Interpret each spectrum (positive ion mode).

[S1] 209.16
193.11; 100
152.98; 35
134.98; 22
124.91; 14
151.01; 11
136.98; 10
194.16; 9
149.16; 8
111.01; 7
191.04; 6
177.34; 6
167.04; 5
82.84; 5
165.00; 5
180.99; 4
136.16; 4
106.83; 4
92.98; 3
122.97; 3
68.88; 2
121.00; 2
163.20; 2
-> Ion formula probably C12H21N2O+. The call may need more than this one scan. Eluted at 20.8 min.

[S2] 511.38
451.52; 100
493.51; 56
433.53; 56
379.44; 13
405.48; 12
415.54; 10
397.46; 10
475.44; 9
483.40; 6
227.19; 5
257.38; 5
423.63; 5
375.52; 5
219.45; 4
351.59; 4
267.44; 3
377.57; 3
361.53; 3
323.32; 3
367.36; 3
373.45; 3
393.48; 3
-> Ion formula probably C26H55O9+. The call may need more than this one scan. Eluted at 18.1 min.

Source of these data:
Species: Actaea racemosa
Mass spectrometer: LTQ XL
Material: leaf extract
Data set: Analysis of botanicals and botanical supplements by LC-MS/MS-based molecular networking: approaches for annotating plant metabolites and authentication
